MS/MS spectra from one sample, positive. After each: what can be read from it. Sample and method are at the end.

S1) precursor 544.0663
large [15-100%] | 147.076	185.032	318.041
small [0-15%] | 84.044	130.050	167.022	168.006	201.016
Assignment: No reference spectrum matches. Formula: undetermined. Fragments with one fitting formula: 147.076 C5H11N2O3+, 130.050 C5H8NO3+, 84.044 C4H6NO+.

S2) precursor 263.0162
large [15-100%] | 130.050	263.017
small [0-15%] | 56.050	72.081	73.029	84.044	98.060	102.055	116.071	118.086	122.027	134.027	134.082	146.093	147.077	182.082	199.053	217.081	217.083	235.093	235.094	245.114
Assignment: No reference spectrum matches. Formula: undetermined. Fragments with one fitting formula: 130.050 C5H8NO3+, 102.055 C4H8NO2+, 84.044 C4H6NO+, 56.050 C3H6N+.

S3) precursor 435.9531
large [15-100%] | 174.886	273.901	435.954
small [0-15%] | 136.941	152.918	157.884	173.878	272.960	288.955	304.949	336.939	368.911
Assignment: Reads as inorganic or metal-containing ion.

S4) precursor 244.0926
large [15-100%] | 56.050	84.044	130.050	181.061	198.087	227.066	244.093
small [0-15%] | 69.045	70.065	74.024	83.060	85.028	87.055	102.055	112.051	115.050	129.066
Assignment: [M+H]+ of C9H13N3O5, probably gamma-Glutamyl-beta-cyanoalanine, N#CCC(NC(=O)CCC(N)C(=O)O)C(=O)O. Class: Carboxylic acids and derivatives.
Possible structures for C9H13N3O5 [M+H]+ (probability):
- gamma-Glutamyl-beta-cyanoalanine, N#CCC(NC(=O)CCC(N)C(=O)O)C(=O)O (0.74)
- something else (0.26)
Assigned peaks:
- 56.050: C3H6N+ loss of C6H8N2O5
- 83.060: C4H7N2+ loss of C5H7NO5
- 84.044: C4H6NO+ loss of C5H8N2O4
- 129.066: C5H9N2O2+ loss of C4H5NO3
- 130.050: C5H8NO3+ (*C(=O)CCC(N)C(=O)O)
- 181.061: C8H9N2O3+ loss of CH5NO2
- 198.087: C8H12N3O3+ loss of CH2O2
- 227.066: C9H11N2O5+ loss of NH3
- 244.093: precursor

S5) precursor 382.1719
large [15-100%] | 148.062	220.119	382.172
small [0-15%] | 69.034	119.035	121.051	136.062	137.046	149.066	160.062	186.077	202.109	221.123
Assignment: [M+H]+ of C16H23N5O6; probably Zeatin-o-glucoside, CC(=CCNc1ncnc2nc[nH]c12)COC1OC(CO)C(O)C(O)C1O or a near isomer.
Possible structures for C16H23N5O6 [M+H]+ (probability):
- Zeatin-o-glucoside, CC(=CCNc1ncnc2nc[nH]c12)COC1OC(CO)C(O)C(O)C1O (0.77)
- something else (0.23)
Assigned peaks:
- 69.034: C4H5O+
- 119.035: C5H3N4+
- 121.051: C5H5N4+
- 136.062: C5H6N5+
- 137.046: C5H5N4O+
- 148.062: C6H6N5+
- 160.062: C7H6N5+
- 202.109: C10H12N5+ loss of C6H12O6
- 220.119: C10H14N5O+ loss of C6H10O5
- 382.172: precursor

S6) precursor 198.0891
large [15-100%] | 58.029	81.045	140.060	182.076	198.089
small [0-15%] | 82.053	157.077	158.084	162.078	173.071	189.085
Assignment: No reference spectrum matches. Formula: undetermined. Fragments with one fitting formula: 81.045 C4H5N2+, 58.029 C2H4NO+.

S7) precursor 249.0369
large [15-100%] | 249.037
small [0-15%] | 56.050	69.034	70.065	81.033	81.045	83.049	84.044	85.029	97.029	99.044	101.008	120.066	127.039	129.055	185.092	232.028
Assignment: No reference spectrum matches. Formula: undetermined. Fragments with one fitting formula: 129.055 C6H9O3+, 127.039 C6H7O3+, 120.066 C4H10NO3+, 99.044 C5H7O2+, 97.029 C5H5O2+, 85.029 C4H5O2+, 84.044 C4H6NO+, 83.049 C5H7O+, 81.045 C4H5N2+, 81.033 C5H5O+, 70.065 C4H8N+, 69.034 C4H5O+, 56.050 C3H6N+. Commonly read as 84.044 (glutamate or glutamine fragment), 70.065 (proline immonium), though other structures fit.

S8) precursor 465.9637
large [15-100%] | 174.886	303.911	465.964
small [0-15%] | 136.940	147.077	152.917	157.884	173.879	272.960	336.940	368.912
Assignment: Reads as inorganic or metal-containing ion.

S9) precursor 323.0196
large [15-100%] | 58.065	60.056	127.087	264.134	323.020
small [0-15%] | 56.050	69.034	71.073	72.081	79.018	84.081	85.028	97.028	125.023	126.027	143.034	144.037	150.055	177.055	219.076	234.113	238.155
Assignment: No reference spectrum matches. Formula: undetermined. Fragments with one fitting formula: 143.034 C6H7O4+, 125.023 C6H5O3+, 58.065 C3H8N+.

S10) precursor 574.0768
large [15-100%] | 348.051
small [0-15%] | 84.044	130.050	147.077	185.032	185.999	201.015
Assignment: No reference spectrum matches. Formula: undetermined. Fragments with one fitting formula: 147.077 C5H11N2O3+, 130.050 C5H8NO3+, 84.044 C4H6NO+.

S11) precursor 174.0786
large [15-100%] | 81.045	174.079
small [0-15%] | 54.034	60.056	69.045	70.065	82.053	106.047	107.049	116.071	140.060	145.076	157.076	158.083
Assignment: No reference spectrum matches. Formula: undetermined. Fragments with one fitting formula: 157.076 C10H9N2+, 107.049 C7H7O+, 81.045 C4H5N2+, 70.065 C4H8N+, 69.045 C3H5N2+, 54.034 C3H4N+. Commonly read as 70.065 (proline immonium), though other structures fit.

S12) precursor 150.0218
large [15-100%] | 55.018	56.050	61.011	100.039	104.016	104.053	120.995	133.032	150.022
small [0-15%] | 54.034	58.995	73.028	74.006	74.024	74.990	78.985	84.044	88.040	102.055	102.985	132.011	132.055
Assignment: [M+H]+ of C4H7NO3S; best candidate, uncertain: 1-oxo-1,3-thiazolidine-4-carboxylic acid, O=C(O)C1CS(=O)CN1.
Possible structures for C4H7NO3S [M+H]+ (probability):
- 1-oxo-1,3-thiazolidine-4-carboxylic acid, O=C(O)C1CS(=O)CN1 (0.67)
- something else (0.33)
Assigned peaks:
- 54.034: C3H4N+ loss of CH4O3S
- 55.018: C3H3O+ loss of CH5NO2S
- 56.050: C3H6N+ loss of CH2O3S
- 58.995: C2H3S+ loss of C2H5NO3
- 61.011: C2H5S+ loss of C2H3NO3
- 73.028: C3H5O2+ loss of CH3NOS
- 74.006: C2H4NS+ loss of C2H4O3
- 74.024: C2H4NO2+ loss of C2H4OS
- 74.990: C2H3OS+ loss of C2H5NO2
- 78.985: CH3O2S+ loss of C3H5NO
- 84.044: C4H6NO+ loss of H2O2S
- 88.040: C3H6NO2+ loss of CH2OS
- 100.039: C4H6NO2+ loss of H2OS
- 102.055: C4H8NO2+ loss of OS
- 102.985: C3H3O2S+ loss of CH5NO
- 104.016: C3H6NOS+ loss of CH2O2
- 120.995: C3H5O3S+ loss of CH3N
- 132.011: C4H6NO2S+ loss of H2O
- 150.022: precursor

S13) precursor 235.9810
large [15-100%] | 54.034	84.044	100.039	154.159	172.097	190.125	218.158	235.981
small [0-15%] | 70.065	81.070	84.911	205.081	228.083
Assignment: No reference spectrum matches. Formula: undetermined.

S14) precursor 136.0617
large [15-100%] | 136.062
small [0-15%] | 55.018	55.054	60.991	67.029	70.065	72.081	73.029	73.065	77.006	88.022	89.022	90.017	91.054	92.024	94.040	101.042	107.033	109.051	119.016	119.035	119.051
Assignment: Best ion formula, uncertain: C5H6N5+.

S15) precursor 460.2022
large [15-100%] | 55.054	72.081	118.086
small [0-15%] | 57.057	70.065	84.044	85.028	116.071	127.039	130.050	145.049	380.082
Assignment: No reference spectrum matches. Candidate ion formulas, none certain: C17H34NO13+ (score 0.88, explains 93%). Fragments with one fitting formula: 118.086 C5H12NO2+, 72.081 C4H10N+, 55.054 C4H7+.

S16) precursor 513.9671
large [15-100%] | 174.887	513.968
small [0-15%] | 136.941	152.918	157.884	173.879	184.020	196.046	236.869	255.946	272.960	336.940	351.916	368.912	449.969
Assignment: Reads as inorganic or metal-containing ion.

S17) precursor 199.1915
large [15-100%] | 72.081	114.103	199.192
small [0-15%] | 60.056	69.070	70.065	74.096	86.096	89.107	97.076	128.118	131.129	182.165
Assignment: [M+H]+ of C10H22N4; best candidate, uncertain: 1-(4-aminobutyl)-2-(3-methylbut-2-enyl)guanidine, CC(C)=CCNC(=N)NCCCCN. Class: Organonitrogen compounds.
Possible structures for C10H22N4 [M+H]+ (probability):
- 1-(4-aminobutyl)-2-(3-methylbut-2-enyl)guanidine, CC(C)=CCNC(=N)NCCCCN (0.54)
- C=CC(C)(C)NC(=N)NCCCCN (in silico) (0.04)
- something else (0.42)
Assigned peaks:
- 69.070: C5H9+ loss of C5H14N4
- 72.081: C4H10N+ loss of C6H13N3
- 89.107: C4H13N2+ loss of C6H10N2
- 97.076: C5H9N2+ loss of C5H14N2
- 114.103: C5H12N3+ loss of C5H11N
- 128.118: C6H14N3+ loss of C4H9N
- 131.129: C5H15N4+ loss of C5H8
- 182.165: C10H20N3+ loss of NH3
- 199.192: precursor

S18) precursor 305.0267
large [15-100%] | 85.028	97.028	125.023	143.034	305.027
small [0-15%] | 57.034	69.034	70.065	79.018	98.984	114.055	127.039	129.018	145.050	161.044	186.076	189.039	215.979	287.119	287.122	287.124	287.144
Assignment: Best ion formula, uncertain: C7H14O11P+.
Assigned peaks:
- 69.034: C4H5O+
- 79.018: C5H3O+
- 85.028: C4H5O2+
- 97.028: C5H5O2+
- 98.984: H4O4P+
- 125.023: C6H5O3+ loss of CH9O8P
- 129.018: C5H5O4+ loss of C2H9O7P
- 143.034: C6H7O4+ loss of CH7O7P
- 145.050: C6H9O4+ loss of CH5O7P
- 161.044: C6H9O5+ loss of CH5O6P
- 305.027: precursor

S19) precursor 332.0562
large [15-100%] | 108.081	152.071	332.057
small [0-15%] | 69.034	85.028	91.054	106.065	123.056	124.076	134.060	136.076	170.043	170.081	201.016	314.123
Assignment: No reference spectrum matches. Formula: undetermined. Fragments with one fitting formula: 170.081 C8H12NO3+, 152.071 C8H10NO2+, 136.076 C8H10NO+, 124.076 C7H10NO+, 123.056 C6H7N2O+, 108.081 C7H10N+, 106.065 C7H8N+, 91.054 C7H7+, 85.028 C4H5O2+, 69.034 C4H5O+. Commonly read as 91.054 (benzyl or tropylium), though other structures fit.

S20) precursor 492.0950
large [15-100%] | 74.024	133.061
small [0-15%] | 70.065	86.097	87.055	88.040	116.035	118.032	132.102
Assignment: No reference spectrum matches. Candidate ion formulas, none certain: C21H19N5NaO6S+ (score 0.09, explains 100%). Fragments with one fitting formula: 87.055 C3H7N2O+, 74.024 C2H4NO2+.

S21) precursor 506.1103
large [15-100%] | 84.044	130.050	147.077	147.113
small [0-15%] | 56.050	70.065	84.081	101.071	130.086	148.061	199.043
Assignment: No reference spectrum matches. Formula: undetermined. Fragments with one fitting formula: 148.061 C5H10NO4+, 147.113 C6H15N2O2+, 147.077 C5H11N2O3+, 130.086 C6H12NO2+, 130.050 C5H8NO3+, 84.081 C5H10N+, 84.044 C4H6NO+, 56.050 C3H6N+. Commonly read as 84.044 (glutamate or glutamine fragment), though other structures fit.

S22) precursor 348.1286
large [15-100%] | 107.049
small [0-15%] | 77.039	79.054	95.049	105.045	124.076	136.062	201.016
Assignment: Best ion formula, uncertain: C14H22NO9+.
Assigned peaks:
- 107.049: C7H7O+
- 124.076: C7H10NO+
